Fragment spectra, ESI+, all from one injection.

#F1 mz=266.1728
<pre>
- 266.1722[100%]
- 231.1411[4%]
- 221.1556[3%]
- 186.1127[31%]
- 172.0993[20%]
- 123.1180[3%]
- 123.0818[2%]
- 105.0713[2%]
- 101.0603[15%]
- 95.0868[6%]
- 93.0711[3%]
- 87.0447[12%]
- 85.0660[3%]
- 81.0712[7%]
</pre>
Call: Tentatively N-Undecanoylglycine, CCCCCCCCCCC(=O)NCC(=O)O or a related isomer (C13H25NO3, [M+Na]+). Another ion of the same compound would help confirm this. It comes off at 3.8 min.
Peaks: 85.0660 C5H9O+ | 87.0447 C4H7O2+ | 101.0603 C5H9O2+ | 123.1180 C9H15+ | 186.1127 C9H16NO3+ | 266.1722 C13H25NNaO3+ (precursor)

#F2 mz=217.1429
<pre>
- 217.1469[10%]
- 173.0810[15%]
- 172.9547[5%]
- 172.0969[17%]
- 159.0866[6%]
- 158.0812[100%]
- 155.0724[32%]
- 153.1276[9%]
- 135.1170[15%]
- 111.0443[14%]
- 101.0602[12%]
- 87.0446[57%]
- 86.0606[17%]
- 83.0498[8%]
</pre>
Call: Ion formula probably C11H21O4+. This spectrum alone may not be enough to confirm it. Some main peaks are unassigned, so the spectrum may be mixed. It comes off at 3.6 min.

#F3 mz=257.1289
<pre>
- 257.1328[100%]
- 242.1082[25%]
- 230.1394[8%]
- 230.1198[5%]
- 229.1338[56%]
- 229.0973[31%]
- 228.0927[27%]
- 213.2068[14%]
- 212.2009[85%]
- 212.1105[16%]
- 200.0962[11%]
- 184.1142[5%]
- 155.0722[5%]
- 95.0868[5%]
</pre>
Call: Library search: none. No confident formula. Losses from the precursor: CO to 229.1338, C2H4 to 229.0973. It comes off at 3.7 min.

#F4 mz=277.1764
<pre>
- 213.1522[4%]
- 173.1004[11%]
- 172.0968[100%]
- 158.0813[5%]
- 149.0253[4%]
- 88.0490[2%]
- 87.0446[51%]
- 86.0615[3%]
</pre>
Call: Ion formula probably C12H25N2O5+. It comes off at 3.7 min.
Peaks: 87.0446 C4H7O2+ | 158.0813 C7H12NO3+ | 172.0968 C8H14NO3+

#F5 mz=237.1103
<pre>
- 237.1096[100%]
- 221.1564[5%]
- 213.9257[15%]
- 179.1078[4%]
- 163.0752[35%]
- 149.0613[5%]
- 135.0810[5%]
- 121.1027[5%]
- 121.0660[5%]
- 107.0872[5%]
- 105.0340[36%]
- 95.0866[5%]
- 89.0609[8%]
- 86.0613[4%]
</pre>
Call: Likely formula C11H18O4 ([M+Na]+, ion C11H18NaO4+). Another ion of the same compound would help confirm this. It comes off at 3.7 min.
Peaks: 89.0609 C4H9O2+ | 95.0866 C7H11+ | 105.0340 C7H5O+ | 121.0660 C8H9O+ | 135.0810 C9H11O+ | 163.0752 C10H11O2+ | 179.1078 C11H15O2+ | 237.1096 C11H18NaO4+ (precursor)

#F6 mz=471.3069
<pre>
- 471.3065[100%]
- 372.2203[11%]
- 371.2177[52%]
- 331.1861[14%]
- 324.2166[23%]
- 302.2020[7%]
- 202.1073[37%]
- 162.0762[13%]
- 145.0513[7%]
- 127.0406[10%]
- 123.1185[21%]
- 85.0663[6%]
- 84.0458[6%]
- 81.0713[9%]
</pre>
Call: Likely formula C24H42N2O7 ([M+H]+, ion C24H43N2O7+). A better scan would help confirm this. It comes off at 3.7 min.
Peaks: 162.0762 C6H12NO4+ | 202.1073 C9H16NO4+ | 324.2166 C18H30NO4+ | 331.1861 C15H27N2O6+ | 371.2177 C18H31N2O6+ | 471.3065 C24H43N2O7+ (precursor)

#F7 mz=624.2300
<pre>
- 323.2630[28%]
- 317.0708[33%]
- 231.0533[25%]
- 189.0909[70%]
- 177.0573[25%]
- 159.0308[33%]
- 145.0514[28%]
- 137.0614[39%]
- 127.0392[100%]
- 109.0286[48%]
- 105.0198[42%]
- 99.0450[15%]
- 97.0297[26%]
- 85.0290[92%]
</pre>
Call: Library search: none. No confident formula. Small ions: 127.0392 C6H7O3+, 109.0286 C6H5O2+, 99.0450 C5H7O2+, 85.0290 C4H5O2+. It comes off at 3.5 min.

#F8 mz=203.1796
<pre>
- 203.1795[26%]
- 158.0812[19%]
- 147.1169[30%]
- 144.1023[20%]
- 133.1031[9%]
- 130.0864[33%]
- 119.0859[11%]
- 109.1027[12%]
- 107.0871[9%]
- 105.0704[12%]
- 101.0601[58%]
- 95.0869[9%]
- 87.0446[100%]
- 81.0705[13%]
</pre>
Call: Composition C15H23+; not identified further. A better scan would help confirm this. Some main peaks are unassigned, so the spectrum may be mixed. It comes off at 3.6 min.

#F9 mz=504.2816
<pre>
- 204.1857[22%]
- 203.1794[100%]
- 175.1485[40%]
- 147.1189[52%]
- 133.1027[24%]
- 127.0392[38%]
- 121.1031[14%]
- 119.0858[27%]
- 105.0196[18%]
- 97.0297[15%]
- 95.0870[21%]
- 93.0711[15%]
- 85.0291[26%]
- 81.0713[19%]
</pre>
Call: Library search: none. No confident formula. Small ions: 127.0392 C6H7O3+, 119.0858 C9H11+, 85.0291 C4H5O2+. It comes off at 3.6 min.

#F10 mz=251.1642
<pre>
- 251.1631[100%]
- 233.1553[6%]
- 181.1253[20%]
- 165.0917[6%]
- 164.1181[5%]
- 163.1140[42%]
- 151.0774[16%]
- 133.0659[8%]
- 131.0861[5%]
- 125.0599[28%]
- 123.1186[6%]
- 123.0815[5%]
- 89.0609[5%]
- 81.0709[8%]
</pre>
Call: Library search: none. No confident formula. Small ions: 131.0861 C10H11+, 125.0599 C7H9O2+, 123.0815 C8H11O+. It comes off at 3.5 min.

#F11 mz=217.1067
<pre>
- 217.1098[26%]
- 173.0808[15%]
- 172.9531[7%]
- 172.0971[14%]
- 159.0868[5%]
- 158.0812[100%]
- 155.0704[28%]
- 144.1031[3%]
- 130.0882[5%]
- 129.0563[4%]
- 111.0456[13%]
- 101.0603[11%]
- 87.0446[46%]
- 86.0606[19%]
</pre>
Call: Ion formula probably C9H14N4NaO+. This spectrum alone may not be enough to confirm it. It comes off at 3.5 min.
Peaks: 86.0606 C4H8NO+ | 158.0812 C8H11N2Na+• | 173.0808 C7H10N4Na+
Ranked candidates for C9H14N4O [M+Na]+: Azimexon, CC(C)(N1CC1C#N)N1CC1C(N)=O: 0.42 | none of these: 0.58

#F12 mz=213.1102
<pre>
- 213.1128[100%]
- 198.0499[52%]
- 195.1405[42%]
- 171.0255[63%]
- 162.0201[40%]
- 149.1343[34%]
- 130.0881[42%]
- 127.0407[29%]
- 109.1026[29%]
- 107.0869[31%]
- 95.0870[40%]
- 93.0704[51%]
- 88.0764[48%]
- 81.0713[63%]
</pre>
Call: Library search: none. No confident formula. Small ions: 88.0764 C4H10NO+. It comes off at 3.6 min.

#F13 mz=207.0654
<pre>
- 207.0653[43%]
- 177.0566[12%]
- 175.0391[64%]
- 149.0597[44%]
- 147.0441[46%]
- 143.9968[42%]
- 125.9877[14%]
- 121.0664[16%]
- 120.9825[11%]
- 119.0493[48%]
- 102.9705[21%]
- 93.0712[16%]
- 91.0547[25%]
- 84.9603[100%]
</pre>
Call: Composition C11H11O4+; not identified further. A better scan would help confirm this. It comes off at 3.4 min.

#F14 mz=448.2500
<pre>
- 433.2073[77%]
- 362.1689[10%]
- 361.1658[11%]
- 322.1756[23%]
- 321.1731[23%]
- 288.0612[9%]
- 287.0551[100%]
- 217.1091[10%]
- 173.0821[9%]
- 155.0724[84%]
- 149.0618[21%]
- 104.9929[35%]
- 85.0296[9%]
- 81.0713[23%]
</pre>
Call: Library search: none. No confident formula. It comes off at 3.6 min.

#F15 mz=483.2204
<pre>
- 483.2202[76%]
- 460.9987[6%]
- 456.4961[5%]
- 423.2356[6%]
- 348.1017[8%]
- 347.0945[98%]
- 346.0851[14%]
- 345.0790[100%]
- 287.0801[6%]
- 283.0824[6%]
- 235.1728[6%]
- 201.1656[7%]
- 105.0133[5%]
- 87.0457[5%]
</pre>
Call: Tentatively C=CC(C)(CCC=C(C)C)OC1OC(COC(=O)CC(C)(O)CC(=O)O)C(O)C(O)C1O or a related isomer (C22H36O10, [M+Na]+). Another ion of the same compound would help confirm this. It comes off at 3.7 min.
Peaks: 283.0824 C13H15O7+ | 345.0790 C12H18NaO10+ | 347.0945 C12H20NaO10+ | 483.2202 C22H36NaO10+ (precursor)

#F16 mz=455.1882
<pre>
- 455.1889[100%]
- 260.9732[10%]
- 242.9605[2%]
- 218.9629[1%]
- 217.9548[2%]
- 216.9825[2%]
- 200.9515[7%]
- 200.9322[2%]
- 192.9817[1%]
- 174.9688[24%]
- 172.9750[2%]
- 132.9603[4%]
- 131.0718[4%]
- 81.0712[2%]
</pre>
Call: Ion formula probably C20H32NaO10+. Another ion of the same compound would help confirm this. It comes off at 3.6 min.

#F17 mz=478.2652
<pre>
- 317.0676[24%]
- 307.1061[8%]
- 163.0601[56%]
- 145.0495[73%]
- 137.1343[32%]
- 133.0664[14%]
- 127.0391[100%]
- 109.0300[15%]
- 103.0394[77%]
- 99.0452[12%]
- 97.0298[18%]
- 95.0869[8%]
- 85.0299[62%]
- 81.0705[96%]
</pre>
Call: Ion formula probably C22H40NO10+. A better scan would help confirm this. It comes off at 3.7 min.
Peaks: 81.0705 C6H9+ | 99.0452 C5H7O2+ | 103.0394 C4H7O3+ | 127.0391 C6H7O3+ | 145.0495 C6H9O4+ | 163.0601 C6H11O5+

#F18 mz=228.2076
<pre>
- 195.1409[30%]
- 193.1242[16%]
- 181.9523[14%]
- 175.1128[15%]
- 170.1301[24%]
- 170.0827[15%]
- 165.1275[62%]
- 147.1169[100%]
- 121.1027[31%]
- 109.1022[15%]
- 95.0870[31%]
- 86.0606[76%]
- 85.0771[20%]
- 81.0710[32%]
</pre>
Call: Ion formula probably C12H26N3O+. This spectrum alone may not be enough to confirm it. It comes off at 3.5 min.

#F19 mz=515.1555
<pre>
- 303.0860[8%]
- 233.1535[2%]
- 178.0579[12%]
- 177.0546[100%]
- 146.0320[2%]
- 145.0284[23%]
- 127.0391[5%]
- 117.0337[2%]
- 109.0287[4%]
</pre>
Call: Likely formula C26H26O11 ([M+H]+, ion C26H27O11+). Likely class: Cinnamic acids and derivatives. It comes off at 3.8 min.
Peaks: 127.0391 C6H7O3+ | 145.0284 C9H5O2+ | 177.0546 C10H9O3+ | 303.0860 C16H15O6+
Ranked candidates for C26H28O12 [M+H-H2O]+: COc1cc(C=CC(=O)OC2C(O)C(O)C(O)C(OC(=O)C=Cc3ccc(O)c(OC)c3)C2O)ccc1O: 0.09 | COc1cc(C=CC(=O)OC2C(O)C(O)C(OC(=O)C=Cc3ccc(O)c(OC)c3)C(O)C2O)ccc1O: 0.06 | none of these: 0.85

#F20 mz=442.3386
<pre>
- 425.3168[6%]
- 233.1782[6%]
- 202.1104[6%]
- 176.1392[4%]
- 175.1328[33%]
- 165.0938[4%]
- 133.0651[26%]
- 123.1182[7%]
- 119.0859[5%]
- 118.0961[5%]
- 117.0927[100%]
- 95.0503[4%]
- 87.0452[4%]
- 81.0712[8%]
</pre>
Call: Composition C21H48NO8+; not identified further. A better scan would help confirm this. Some main peaks are unassigned, so the spectrum may be mixed. It comes off at 3.6 min.

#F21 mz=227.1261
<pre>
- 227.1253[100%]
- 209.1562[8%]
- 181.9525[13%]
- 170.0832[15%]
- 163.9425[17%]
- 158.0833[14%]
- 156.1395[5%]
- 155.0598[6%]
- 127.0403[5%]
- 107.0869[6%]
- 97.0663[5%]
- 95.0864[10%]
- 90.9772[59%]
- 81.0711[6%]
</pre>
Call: Ion formula probably C10H20NaO4+. This spectrum alone may not be enough to confirm it. Some main peaks are unassigned, so the spectrum may be mixed. It comes off at 3.7 min.

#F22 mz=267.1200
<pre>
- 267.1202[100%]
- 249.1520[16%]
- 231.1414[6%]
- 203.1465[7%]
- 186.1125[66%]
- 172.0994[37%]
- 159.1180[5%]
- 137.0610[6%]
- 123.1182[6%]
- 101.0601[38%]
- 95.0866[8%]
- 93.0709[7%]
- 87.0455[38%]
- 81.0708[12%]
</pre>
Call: Ion formula probably C12H20NaO5+. This spectrum alone may not be enough to confirm it. It comes off at 3.6 min.

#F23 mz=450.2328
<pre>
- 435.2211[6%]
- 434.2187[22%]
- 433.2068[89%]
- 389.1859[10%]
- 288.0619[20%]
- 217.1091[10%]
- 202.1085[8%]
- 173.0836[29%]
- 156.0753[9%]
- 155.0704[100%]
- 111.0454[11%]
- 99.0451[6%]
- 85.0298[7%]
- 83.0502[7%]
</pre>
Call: Ion formula probably C20H36NO10+. It comes off at 3.6 min.
Peaks: 83.0502 C5H7O+ | 99.0451 C5H7O2+ | 155.0704 C8H11O3+ | 173.0836 C11H11NO+• | 202.1085 C9H16NO4+ | 433.2068 C20H33O10+

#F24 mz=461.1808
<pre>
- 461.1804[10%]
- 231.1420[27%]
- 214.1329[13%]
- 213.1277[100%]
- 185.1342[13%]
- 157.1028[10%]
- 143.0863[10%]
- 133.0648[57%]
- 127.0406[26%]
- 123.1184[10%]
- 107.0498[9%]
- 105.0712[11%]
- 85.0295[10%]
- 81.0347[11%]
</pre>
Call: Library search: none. No confident formula. Small ions: 143.0863 C11H11+, 107.0498 C7H7O+. It comes off at 3.6 min.

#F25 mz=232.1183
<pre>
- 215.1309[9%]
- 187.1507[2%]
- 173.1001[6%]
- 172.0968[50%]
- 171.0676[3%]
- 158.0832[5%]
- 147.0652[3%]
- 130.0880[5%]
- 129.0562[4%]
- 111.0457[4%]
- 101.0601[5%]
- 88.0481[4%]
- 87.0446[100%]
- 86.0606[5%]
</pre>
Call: Tentatively 2-[acetyl(2-acetyloxyethyl)amino]ethyl acetate, CC(=O)OCCN(CCOC(C)=O)C(C)=O (C10H17NO5, [M+H]+). Another ion of the same compound would help confirm this. It comes off at 3.7 min.
Peaks: 86.0606 C4H8NO+ | 87.0446 C4H7O2+ | 101.0601 C5H9O2+ | 172.0968 C8H14NO3+

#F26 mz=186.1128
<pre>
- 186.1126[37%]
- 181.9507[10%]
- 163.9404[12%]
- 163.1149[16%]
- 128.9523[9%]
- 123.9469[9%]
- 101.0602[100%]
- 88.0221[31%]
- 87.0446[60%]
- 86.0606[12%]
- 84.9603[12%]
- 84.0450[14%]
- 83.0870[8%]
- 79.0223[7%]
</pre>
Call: Ion formula probably C9H16NO3+. It comes off at 3.7 min.
Peaks: 84.0450 C4H6NO+ | 86.0606 C4H8NO+ | 87.0446 C4H7O2+ | 101.0602 C5H9O2+ | 186.1126 C9H16NO3+ (precursor)

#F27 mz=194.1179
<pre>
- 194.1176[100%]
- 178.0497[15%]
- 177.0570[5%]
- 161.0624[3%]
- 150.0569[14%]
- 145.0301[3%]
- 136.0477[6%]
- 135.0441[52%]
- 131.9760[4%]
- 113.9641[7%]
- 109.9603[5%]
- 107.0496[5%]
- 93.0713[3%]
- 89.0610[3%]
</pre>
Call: Ion formula probably C11H16NO2+. It comes off at 3.7 min.
Peaks: 107.0496 C7H7O+ | 135.0441 C8H7O2+ | 194.1176 C11H16NO2+ (precursor)

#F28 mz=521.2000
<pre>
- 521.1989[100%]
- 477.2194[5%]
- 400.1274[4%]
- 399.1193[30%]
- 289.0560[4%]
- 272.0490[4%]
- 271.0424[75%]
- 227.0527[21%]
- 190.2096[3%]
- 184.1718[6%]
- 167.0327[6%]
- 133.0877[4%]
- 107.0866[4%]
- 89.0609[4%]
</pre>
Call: Ion formula probably C24H34NaO11+. It comes off at 3.5 min.
Peaks: 89.0609 C4H9O2+ | 107.0866 C8H11+ | 167.0327 C6H8NaO4+ | 227.0527 C8H12NaO6+ | 271.0424 C9H12NaO8+ | 289.0560 C11H13O9+ | 521.1989 C24H34NaO11+ (precursor)

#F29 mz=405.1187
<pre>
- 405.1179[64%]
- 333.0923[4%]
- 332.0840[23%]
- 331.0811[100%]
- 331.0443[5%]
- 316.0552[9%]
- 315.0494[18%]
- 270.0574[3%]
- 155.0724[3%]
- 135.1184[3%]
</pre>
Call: Ion formula probably C20H21O9+. It comes off at 3.4 min.
Peaks: 315.0494 C16H11O7+ | 331.0443 C16H11O8+ | 331.0811 C17H15O7+ | 405.1179 C20H21O9+ (precursor)

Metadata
Organism or sample type: Zea mays
MS platform: Q-Exactive
Study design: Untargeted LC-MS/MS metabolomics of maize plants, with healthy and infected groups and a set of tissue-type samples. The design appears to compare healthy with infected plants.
Method: Q-Exactive LC-MS/MS
Health: infected
Title: 3D-Maize I
